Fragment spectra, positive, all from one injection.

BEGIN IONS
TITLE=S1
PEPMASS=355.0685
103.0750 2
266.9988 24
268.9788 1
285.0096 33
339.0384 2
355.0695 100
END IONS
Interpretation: Reads as siloxane background ion. RT 16.6 min.

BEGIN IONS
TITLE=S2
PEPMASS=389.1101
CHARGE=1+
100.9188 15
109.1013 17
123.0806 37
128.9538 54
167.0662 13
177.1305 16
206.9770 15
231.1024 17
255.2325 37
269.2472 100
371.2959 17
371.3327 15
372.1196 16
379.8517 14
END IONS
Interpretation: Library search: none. No formula scored well. Small ions: 123.0806 C8H11O+, 109.1013 C8H13+. RT 16.8 min.

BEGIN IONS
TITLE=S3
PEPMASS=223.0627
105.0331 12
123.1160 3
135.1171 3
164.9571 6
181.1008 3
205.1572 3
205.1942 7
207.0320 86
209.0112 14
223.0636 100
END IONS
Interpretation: Reads as siloxane background ion. RT 16.8 min.

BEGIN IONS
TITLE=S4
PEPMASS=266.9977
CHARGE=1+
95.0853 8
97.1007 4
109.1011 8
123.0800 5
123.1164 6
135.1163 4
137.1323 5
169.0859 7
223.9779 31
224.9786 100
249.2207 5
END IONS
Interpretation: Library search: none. No formula scored well. RT 17.0 min.

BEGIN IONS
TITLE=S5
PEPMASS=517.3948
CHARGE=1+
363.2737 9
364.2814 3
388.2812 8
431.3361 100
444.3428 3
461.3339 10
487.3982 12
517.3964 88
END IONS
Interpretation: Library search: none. Formula candidates: C29H54N2NaO4+ (100% of fragment height). RT 17.1 min.

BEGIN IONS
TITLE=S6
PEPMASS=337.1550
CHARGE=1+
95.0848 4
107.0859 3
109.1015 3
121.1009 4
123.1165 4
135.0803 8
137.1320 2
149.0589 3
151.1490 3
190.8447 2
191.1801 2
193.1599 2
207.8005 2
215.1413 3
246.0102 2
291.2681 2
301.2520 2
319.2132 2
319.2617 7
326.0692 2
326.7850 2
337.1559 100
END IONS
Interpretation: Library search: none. No formula scored well. Small ions: 137.1320 C10H17+, 135.0803 C9H11O+, 123.1165 C9H15+, 121.1009 C9H13+, 109.1015 C8H13+, 107.0859 C8H11+, 95.0848 C7H11+. RT 17.2 min.

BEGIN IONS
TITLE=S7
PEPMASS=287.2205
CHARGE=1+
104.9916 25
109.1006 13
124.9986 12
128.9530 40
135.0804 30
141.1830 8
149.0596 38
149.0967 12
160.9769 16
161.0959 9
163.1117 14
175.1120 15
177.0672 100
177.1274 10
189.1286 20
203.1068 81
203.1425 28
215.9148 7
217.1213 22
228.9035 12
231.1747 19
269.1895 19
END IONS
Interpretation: Ion formula probably C16H31O4+. This scan alone may not settle the call. RT 17.5 min.

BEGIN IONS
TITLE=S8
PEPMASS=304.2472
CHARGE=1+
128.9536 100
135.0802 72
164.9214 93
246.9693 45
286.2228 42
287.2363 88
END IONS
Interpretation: Ion formula probably C16H34NO4+. This scan alone may not settle the call. RT 17.5 min.

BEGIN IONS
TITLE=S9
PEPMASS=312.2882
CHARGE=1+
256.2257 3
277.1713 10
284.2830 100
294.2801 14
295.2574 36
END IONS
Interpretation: Composition C19H38NO2+; not identified further. This scan alone may not settle the call. Much of the strong signal is not assigned to this ion. RT 17.6 min.

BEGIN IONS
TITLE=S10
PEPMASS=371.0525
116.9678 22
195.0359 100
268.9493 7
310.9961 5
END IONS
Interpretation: Reads as metal adduct ion. RT 17.9 min.

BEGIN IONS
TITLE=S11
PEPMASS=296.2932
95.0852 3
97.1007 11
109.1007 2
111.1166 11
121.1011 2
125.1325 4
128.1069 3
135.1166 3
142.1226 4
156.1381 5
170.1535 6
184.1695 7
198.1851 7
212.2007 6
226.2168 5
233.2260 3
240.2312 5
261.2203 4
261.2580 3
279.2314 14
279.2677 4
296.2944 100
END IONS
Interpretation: Composition C19H38NO+; not identified further. RT 17.9 min.

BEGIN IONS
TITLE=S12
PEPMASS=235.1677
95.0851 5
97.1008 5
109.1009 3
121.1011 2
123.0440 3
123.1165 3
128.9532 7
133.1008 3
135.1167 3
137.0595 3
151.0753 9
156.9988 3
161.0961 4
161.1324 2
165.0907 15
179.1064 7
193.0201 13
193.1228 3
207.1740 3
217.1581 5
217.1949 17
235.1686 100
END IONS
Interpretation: C15H23O2+; most likely C15H22O2 as [M+H]+. No structure assigned. RT 18.7 min.

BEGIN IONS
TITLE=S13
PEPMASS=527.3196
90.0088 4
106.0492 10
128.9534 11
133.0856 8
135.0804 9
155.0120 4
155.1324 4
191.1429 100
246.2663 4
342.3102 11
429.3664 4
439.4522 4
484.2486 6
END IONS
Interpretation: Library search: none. No formula scored well. Small ions: 135.0804 C9H11O+, 133.0856 C6H13O3+, 106.0492 C3H8NO3+. RT 18.7 min.

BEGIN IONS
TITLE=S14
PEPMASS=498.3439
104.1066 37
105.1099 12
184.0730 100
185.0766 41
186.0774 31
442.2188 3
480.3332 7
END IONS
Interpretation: Composition C24H51NO7P+; not identified further. Likely class: Glycerophospholipids. What was isolated is the M+2 isotope of that ion. RT 18.8 min.

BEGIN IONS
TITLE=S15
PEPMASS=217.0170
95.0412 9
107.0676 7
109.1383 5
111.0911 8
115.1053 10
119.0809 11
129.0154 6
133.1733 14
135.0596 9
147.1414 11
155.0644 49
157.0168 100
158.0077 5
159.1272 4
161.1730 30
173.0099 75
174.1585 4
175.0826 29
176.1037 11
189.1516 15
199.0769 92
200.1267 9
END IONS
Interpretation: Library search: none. No formula scored well. RT 19.2 min.

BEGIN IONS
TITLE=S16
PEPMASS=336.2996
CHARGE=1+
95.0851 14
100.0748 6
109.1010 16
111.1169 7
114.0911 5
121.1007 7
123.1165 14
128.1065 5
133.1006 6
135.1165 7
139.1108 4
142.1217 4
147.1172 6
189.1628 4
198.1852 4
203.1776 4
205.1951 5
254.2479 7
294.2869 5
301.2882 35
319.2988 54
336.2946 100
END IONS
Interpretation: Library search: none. No formula scored well. Small ions: 147.1172 C11H15+, 135.1165 C10H15+, 133.1006 C10H13+, 123.1165 C9H15+, 121.1007 C9H13+, 111.1169 C8H15+, 109.1010 C8H13+, 95.0851 C7H11+. RT 19.3 min.

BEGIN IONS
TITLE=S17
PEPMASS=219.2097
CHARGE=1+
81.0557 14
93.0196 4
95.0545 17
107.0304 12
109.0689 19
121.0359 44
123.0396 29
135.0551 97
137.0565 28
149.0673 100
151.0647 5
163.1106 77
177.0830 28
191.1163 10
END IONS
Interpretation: Composition C16H27+; not identified further. This scan alone may not settle the call. Much of the strong signal is not assigned to this ion. RT 19.7 min.

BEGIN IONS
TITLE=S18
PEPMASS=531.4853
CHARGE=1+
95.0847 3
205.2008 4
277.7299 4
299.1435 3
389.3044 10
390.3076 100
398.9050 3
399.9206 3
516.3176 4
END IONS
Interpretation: Ion formula probably C34H63N2O2+. This scan alone may not settle the call. Much of the strong signal is not assigned to this ion. RT 19.7 min.

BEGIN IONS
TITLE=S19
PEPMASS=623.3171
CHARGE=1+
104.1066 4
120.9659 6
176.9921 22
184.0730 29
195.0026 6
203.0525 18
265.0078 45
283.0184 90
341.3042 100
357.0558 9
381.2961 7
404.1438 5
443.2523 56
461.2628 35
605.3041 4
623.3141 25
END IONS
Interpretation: Probably LPI 18:0, C27H53O12P, as [M+Na]+. RT 20.0 min.

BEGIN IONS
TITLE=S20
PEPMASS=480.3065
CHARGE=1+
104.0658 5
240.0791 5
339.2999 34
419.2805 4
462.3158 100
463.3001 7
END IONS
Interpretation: Composition C23H47NO7P+; not identified further. This scan alone may not settle the call. Much of the strong signal is not assigned to this ion. RT 20.5 min.

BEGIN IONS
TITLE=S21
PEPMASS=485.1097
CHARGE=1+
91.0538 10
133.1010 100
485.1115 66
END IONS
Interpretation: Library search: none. Formula candidates: C17H25O16+ (81% of fragment height). Small ions: 133.1010 C10H13+, 91.0538 C7H7+. RT 20.5 min.

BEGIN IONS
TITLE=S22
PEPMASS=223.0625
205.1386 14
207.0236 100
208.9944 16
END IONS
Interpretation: Reads as siloxane background ion. This scan alone may not settle the call. RT 20.8 min.

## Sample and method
Source: Homo sapiens
Acquired on: LTQ Orbitrap Velos
Sample: method: lipidomics, positive mode; time: 18 hours; material: Calu-3 2B4 cells; treatment: mock infection
Project: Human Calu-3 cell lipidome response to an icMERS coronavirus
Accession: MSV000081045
